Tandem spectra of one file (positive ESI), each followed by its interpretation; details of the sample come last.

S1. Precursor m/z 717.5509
55.053 | 10 C4H7+ / 57.070 | 28 C4H9+ / 60.081 | 11 C3H10N+ / 71.084 | 11 / 85.028 | 25 C4H5O2+ / 86.096 | 38 C5H12N+ / 91.053 | 10 C7H7+ / 97.063 | 8 C6H9O+ / 124.999 | 28 C2H6O4P+ / 184.073 | 100
Call: Tentative composition C39H78N2O7P+. Eluted at 9.0 min.

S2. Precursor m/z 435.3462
57.033 | 43 C3H5O+ / 57.070 | 100 C4H9+ / 69.069 | 72 C5H9+ / 79.053 | 46 C6H7+ / 83.051 | 18 / 97.063 | 21 / 121.100 | 17 C9H13+ / 123.117 | 17 / 137.095 | 16 C9H13O+ / 261.219 | 14 C18H29O+ loss of C9H18O3
Call: Tentative composition C27H47O4+. (p = 0.79). Eluted at 9.0 min.

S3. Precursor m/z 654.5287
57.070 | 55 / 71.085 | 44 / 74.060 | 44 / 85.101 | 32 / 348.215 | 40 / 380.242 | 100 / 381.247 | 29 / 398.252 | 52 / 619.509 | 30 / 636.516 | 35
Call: Mass differences fit H2O to 636.516. By mass alone: 85.101 C6H13+, 74.060 C3H8NO+, 71.085 C5H11+, 57.070 C4H9+. Eluted at 9.0 min.

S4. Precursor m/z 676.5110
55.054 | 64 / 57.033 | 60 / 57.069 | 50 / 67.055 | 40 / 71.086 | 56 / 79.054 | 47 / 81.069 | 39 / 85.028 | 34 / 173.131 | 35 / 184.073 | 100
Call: By mass alone: 173.131 C13H17+, 85.028 C4H5O2+, 81.069 C6H9+, 79.054 C6H7+, 71.086 C5H11+, 67.055 C5H7+, 57.069 C4H9+, 57.033 C3H5O+, 55.054 C4H7+. Eluted at 9.0 min.

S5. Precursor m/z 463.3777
55.055 | 20 / 57.033 | 50 C3H5O+ / 57.070 | 100 C4H9+ / 58.074 | 22 / 67.054 | 43 C5H7+ / 79.054 | 38 C6H7+ / 81.032 | 15 C5H5O+ / 85.028 | 13 C4H5O2+ / 85.100 | 16 / 249.147 | 11 C15H21O3+
Call: Tentative composition C29H51O4+. This scan alone may not settle the call. (p = 0.81). Eluted at 9.1 min.

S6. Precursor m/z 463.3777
55.018 | 13 C3H3O+ / 55.054 | 27 C4H7+ / 57.034 | 22 C3H5O+ / 57.070 | 100 C4H9+ / 58.073 | 11 / 69.069 | 21 C5H9+ / 71.085 | 9 C5H11+ / 91.052 | 9 / 93.069 | 8 C7H9+ / 95.085 | 8 C7H11+
Call: Tentative composition C29H51O4+. This scan alone may not settle the call. (p = 0.82). Eluted at 9.1 min.

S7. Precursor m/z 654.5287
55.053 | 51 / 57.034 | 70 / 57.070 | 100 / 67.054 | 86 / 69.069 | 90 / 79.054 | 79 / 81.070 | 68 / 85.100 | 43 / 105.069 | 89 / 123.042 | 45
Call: By mass alone: 105.069 C8H9+, 85.100 C6H13+, 79.054 C6H7+, 69.069 C5H9+, 67.054 C5H7+, 57.070 C4H9+, 57.034 C3H5O+. Eluted at 9.1 min.

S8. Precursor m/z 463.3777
55.017 | 21 C3H3O+ / 56.048 | 11 / 57.070 | 100 C4H9+ / 59.047 | 13 / 71.085 | 33 C5H11+ / 79.053 | 30 / 81.034 | 12 C5H5O+ / 91.053 | 16 C7H7+ / 95.085 | 23 C7H11+ / 144.081 | 12
Call: Tentative composition C29H51O4+. (p = 0.70). Eluted at 9.1 min.

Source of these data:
Organism: Tunicata
MS platform: 6545 Q-TOF LC/MS
Preparation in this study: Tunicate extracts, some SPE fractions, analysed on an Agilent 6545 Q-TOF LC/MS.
Material: tunicate
Method: Agilent 6545 Q-TOF LC/MS
Dataset: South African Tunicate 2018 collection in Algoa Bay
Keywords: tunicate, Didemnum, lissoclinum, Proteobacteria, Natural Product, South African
